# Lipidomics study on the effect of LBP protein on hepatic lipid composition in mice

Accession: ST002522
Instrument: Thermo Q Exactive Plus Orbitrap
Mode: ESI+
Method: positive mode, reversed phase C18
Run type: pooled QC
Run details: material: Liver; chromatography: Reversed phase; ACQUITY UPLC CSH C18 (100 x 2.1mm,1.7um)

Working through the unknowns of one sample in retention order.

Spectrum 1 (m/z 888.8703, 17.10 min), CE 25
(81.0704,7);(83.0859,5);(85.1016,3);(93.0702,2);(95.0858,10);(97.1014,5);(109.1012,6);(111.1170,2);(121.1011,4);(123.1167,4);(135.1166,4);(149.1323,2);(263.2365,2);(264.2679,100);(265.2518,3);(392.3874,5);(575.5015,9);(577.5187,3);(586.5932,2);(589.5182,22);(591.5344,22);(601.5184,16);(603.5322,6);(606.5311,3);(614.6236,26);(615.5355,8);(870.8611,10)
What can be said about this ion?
C58H114NO4+; most likely C58H113NO4 as [M+H]+. No structure assigned. Estimated probability 0.89.
Fragment ions: 614.6236 C42H80NO+; 591.5344 C38H71O4+; 264.2679 C18H34N+; 121.1011 C9H13+; 109.1012 C8H13+; 97.1014 C7H13+; 95.0858 C7H11+; 83.0859 C6H11+; 81.0704 C6H9+
Possible structures for C58H113NO4 [M+H]+ (probability): CCCCCCCCCCCCCC=CC(O)C(COC(=O)CCCCCCCCCCCCCCC)NC(=O)CCCCCCCCCCCCCCCCCCCCCCC (in silico) 0.20; not listed 0.80

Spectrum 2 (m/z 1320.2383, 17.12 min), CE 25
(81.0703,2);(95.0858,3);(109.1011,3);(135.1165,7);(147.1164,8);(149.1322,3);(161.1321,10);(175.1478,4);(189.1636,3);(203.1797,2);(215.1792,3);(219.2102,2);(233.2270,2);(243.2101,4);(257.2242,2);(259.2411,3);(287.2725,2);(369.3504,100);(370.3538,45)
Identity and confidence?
Small ions: 161.1321 C12H17+, 147.1164 C11H15+, 135.1165 C10H15+.

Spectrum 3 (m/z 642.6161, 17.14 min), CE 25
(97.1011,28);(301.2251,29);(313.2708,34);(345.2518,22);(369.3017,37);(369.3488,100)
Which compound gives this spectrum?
Ion formula probably C43H80NO2+.

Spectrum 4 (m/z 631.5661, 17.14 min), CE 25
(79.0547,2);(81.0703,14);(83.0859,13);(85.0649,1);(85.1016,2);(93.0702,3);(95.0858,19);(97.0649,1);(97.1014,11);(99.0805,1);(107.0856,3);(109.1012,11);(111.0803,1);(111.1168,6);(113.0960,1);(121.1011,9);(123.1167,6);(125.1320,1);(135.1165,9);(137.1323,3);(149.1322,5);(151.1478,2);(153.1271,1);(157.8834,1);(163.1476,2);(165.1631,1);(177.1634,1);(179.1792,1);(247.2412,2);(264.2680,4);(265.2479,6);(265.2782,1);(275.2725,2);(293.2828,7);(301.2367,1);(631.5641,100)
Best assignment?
Ion formula C41H75O4+; adduct and structure open. A better scan would help confirm this. Estimated probability 0.94.
Fragment ions: 631.5641 C41H75O4+ (precursor); 301.2367 C17H33O4+; 179.1792 C13H23+; 177.1634 C13H21+; 165.1631 C12H21+; 163.1476 C12H19+; 153.1271 C10H17O+; 151.1478 C11H19+; 149.1322 C11H17+; 137.1323 C10H17+; 135.1165 C10H15+; 125.1320 C9H17+; 123.1167 C9H15+; 121.1011 C9H13+; 113.0960 C7H13O+; 111.1168 C8H15+; 111.0803 C7H11O+; 109.1012 C8H13+; 107.0856 C8H11+; 99.0805 C6H11O+; 97.1014 C7H13+; 95.0858 C7H11+; 93.0702 C7H9+; 85.1016 C6H13+; 83.0859 C6H11+; 81.0703 C6H9+; 79.0547 C6H7+

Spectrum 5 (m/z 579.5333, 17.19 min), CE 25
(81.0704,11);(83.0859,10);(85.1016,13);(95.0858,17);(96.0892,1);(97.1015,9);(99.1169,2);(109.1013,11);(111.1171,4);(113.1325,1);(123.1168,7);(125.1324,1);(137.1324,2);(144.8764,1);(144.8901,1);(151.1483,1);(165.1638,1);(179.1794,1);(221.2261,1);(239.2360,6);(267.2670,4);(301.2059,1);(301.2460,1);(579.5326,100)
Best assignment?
C37H71O4+; most likely C37H72O5 as [M+H-H2O]+. No structure assigned. Estimated probability 0.87.
Fragment ions: 579.5326 C37H71O4+ (precursor); 221.2261 C16H29+; 165.1638 C12H21+; 151.1483 C11H19+; 137.1324 C10H17+; 125.1324 C9H17+; 123.1168 C9H15+; 111.1171 C8H15+; 109.1013 C8H13+; 99.1169 C7H15+; 97.1015 C7H13+; 95.0858 C7H11+; 85.1016 C6H13+; 83.0859 C6H11+; 81.0704 C6H9+

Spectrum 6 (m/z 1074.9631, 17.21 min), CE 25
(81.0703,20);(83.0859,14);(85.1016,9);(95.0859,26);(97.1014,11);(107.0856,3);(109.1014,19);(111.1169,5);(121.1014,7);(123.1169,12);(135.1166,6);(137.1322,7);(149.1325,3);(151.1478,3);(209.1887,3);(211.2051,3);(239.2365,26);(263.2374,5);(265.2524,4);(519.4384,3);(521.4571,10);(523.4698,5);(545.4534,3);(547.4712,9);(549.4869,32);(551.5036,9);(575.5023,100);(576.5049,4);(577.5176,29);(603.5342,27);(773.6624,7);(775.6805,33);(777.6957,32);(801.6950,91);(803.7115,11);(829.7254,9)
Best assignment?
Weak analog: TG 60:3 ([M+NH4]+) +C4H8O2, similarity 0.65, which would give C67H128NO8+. Small ions: 137.1322 C10H17+, 135.1166 C10H15+, 123.1169 C9H15+, 121.1014 C9H13+, 109.1014 C8H13+, 97.1014 C7H13+, 95.0859 C7H11+, 85.1016 C6H13+, 83.0859 C6H11+, 81.0703 C6H9+.

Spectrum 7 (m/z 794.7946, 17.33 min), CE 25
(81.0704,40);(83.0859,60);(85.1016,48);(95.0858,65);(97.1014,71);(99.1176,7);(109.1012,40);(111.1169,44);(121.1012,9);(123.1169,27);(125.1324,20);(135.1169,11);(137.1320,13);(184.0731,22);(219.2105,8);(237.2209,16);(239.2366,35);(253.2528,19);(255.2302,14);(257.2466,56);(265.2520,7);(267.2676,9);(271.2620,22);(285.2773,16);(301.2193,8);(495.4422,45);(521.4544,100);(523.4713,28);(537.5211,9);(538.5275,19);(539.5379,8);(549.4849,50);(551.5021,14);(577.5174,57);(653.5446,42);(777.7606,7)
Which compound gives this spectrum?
Small ions: 137.1320 C10H17+, 135.1169 C10H15+, 125.1324 C9H17+, 123.1169 C9H15+, 121.1012 C9H13+, 111.1169 C8H15+, 109.1012 C8H13+, 99.1176 C7H15+, 97.1014 C7H13+, 95.0858 C7H11+, 85.1016 C6H13+, 83.0859 C6H11+, 81.0704 C6H9+.

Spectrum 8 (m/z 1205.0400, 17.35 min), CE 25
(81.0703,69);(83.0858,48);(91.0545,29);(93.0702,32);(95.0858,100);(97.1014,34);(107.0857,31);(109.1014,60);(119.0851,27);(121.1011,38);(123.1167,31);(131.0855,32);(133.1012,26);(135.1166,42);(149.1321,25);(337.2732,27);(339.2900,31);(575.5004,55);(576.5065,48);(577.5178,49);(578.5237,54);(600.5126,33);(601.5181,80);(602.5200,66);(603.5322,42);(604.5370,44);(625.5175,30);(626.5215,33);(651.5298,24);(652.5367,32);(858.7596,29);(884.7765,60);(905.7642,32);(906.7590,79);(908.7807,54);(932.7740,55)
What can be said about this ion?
Small ions: 149.1321 C11H17+, 135.1166 C10H15+, 133.1012 C10H13+, 131.0855 C10H11+, 123.1167 C9H15+, 121.1011 C9H13+, 119.0851 C9H11+, 109.1014 C8H13+, 107.0857 C8H11+, 97.1014 C7H13+, 95.0858 C7H11+, 93.0702 C7H9+, 91.0545 C7H7+, 83.0858 C6H11+, 81.0703 C6H9+.

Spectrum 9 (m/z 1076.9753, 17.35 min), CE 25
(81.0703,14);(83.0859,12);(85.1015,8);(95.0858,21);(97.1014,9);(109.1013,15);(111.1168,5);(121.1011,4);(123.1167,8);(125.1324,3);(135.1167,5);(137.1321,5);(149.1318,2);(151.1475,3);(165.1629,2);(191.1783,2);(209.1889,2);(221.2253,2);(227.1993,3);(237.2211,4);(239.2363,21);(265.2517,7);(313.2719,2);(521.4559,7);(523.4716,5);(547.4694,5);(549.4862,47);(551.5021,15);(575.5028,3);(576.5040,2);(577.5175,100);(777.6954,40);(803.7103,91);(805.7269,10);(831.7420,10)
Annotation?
Small ions: 123.1167 C9H15+, 111.1168 C8H15+, 109.1013 C8H13+, 97.1014 C7H13+, 95.0858 C7H11+, 85.1015 C6H13+, 83.0859 C6H11+, 81.0703 C6H9+.

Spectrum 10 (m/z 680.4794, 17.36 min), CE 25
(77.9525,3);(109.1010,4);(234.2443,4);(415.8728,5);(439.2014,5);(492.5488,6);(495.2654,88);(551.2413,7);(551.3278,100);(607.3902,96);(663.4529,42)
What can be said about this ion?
Likely Tris(2,4-di-tert-butylphenyl)phosphate, CC(C)(C)c1ccc(OP(=O)(Oc2ccc(C(C)(C)C)cc2C(C)(C)C)Oc2ccc(C(C)(C)C)cc2C(C)(C)C)c(C(C)(C)C)c1 or a close isomer (C42H63O4P, [M+NH4]+). Estimated probability 0.75.
Fragment ions: 663.4529 C42H64O4P+; 607.3902 C38H56O4P+; 551.3278 C34H48O4P+; 495.2654 C30H40O4P+; 109.1010 C8H13+
Possible structures for C42H63O4P [M+NH4]+ (probability): Tris(2,4-di-tert-butylphenyl)phosphate, CC(C)(C)c1ccc(OP(=O)(Oc2ccc(C(C)(C)C)cc2C(C)(C)C)Oc2ccc(C(C)(C)C)cc2C(C)(C)C)c(C(C)(C)C)c1 0.36; tris(3,5-ditert-butylphenyl) phosphate, CC(C)(C)c1cc(OP(=O)(Oc2cc(C(C)(C)C)cc(C(C)(C)C)c2)Oc2cc(C(C)(C)C)cc(C(C)(C)C)c2)cc(C(C)(C)C)c1 0.04; not listed 0.60

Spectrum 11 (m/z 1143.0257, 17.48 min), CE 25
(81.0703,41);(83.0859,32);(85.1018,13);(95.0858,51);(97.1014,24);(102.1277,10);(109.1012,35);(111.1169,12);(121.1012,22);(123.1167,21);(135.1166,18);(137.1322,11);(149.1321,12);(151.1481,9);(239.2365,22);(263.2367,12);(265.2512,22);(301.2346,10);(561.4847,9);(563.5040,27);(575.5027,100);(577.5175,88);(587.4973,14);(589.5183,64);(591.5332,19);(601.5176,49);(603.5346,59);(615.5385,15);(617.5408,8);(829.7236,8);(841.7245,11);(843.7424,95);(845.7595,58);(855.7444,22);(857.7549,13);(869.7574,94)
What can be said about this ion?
Small ions: 151.1481 C11H19+, 149.1321 C11H17+, 137.1322 C10H17+, 135.1166 C10H15+, 123.1167 C9H15+, 121.1012 C9H13+, 111.1169 C8H15+, 109.1012 C8H13+, 102.1277 C6H16N+, 97.1014 C7H13+, 95.0858 C7H11+, 85.1018 C6H13+, 83.0859 C6H11+, 81.0703 C6H9+.

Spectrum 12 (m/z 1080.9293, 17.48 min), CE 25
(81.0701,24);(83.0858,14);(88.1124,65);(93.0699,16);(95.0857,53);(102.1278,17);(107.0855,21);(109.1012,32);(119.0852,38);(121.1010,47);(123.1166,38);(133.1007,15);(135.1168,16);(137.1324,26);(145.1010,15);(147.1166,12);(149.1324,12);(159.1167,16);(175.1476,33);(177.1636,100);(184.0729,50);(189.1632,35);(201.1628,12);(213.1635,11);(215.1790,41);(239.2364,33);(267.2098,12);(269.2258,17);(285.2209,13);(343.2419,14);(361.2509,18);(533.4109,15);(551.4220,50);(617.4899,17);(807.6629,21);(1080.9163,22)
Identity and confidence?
Small ions: 159.1167 C12H15+, 149.1324 C11H17+, 147.1166 C11H15+, 145.1010 C11H13+, 137.1324 C10H17+, 135.1168 C10H15+, 133.1007 C10H13+, 123.1166 C9H15+, 121.1010 C9H13+, 119.0852 C9H11+, 109.1012 C8H13+, 107.0855 C8H11+, 102.1278 C6H16N+, 95.0857 C7H11+, 93.0699 C7H9+, 88.1124 C5H14N+, 83.0858 C6H11+, 81.0701 C6H9+.

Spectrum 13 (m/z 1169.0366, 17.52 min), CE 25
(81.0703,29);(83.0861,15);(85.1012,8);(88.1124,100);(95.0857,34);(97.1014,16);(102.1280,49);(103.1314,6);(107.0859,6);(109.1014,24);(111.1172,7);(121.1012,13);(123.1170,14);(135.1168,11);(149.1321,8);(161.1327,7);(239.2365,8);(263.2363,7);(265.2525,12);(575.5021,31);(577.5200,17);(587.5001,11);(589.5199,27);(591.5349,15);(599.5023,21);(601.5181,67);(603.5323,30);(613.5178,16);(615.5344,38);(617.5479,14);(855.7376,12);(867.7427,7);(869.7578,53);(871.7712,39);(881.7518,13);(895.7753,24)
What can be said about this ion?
Small ions: 161.1327 C12H17+, 149.1321 C11H17+, 135.1168 C10H15+, 123.1170 C9H15+, 121.1012 C9H13+, 111.1172 C8H15+, 109.1014 C8H13+, 107.0859 C8H11+, 102.1280 C6H16N+, 97.1014 C7H13+, 95.0857 C7H11+, 88.1124 C5H14N+, 85.1012 C6H13+, 83.0861 C6H11+, 81.0703 C6H9+.

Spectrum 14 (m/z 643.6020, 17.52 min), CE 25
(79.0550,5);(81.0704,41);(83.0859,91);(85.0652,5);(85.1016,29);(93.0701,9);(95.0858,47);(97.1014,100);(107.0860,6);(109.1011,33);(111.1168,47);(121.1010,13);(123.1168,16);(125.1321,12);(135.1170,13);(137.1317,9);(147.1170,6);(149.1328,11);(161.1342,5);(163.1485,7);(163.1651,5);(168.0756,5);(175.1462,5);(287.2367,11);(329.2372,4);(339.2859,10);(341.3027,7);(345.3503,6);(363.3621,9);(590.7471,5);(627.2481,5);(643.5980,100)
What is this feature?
Formula candidates: C43H79O3+, score 0.85. The first would be C43H78O3 as [M+H]+. Under C43H79O3+: assigned ions: 363.3621 C25H47O+, 287.2367 C20H31O+, 163.1485 C12H19+, 149.1328 C11H17+, 147.1170 C11H15+, 135.1170 C10H15+, 125.1321 C9H17+, 123.1168 C9H15+, 121.1010 C9H13+, 111.1168 C8H15+, 109.1011 C8H13+, 107.0860 C8H11+, 97.1014 C7H13+, 95.0858 C7H11+, 93.0701 C7H9+, 85.1016 C6H13+, 85.0652 C5H9O+, 83.0859 C6H11+, 81.0704 C6H9+, 79.0550 C6H7+.

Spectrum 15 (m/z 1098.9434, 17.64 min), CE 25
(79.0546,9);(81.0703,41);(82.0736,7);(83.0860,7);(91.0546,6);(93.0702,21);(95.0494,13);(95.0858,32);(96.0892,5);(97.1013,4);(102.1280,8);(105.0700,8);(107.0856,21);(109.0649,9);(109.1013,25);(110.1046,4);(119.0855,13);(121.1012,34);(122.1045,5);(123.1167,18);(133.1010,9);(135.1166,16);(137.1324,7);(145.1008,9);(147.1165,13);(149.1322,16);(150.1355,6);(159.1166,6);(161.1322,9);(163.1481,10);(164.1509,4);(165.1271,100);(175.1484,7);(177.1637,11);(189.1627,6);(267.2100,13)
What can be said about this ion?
Small ions: 163.1481 C12H19+, 161.1322 C12H17+, 159.1166 C12H15+, 149.1322 C11H17+, 147.1165 C11H15+, 145.1008 C11H13+, 137.1324 C10H17+, 135.1166 C10H15+, 133.1010 C10H13+, 123.1167 C9H15+, 121.1012 C9H13+, 119.0855 C9H11+, 109.1013 C8H13+, 109.0649 C7H9O+, 107.0856 C8H11+, 105.0700 C8H9+, 102.1280 C6H16N+, 95.0858 C7H11+, 95.0494 C6H7O+, 93.0702 C7H9+, 91.0546 C7H7+, 83.0860 C6H11+, 81.0703 C6H9+, 79.0546 C6H7+.

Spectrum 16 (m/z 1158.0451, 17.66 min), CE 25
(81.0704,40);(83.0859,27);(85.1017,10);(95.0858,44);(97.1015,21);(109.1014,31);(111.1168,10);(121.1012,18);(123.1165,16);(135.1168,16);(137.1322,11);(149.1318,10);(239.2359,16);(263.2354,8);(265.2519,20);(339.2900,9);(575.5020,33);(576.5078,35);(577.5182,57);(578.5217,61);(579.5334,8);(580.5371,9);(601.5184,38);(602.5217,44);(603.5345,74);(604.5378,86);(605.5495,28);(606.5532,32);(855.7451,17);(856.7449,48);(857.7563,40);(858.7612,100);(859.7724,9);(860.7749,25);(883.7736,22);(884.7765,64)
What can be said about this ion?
Ion formula probably C73H138NO8+. What was isolated is the M+1 isotope of that ion.
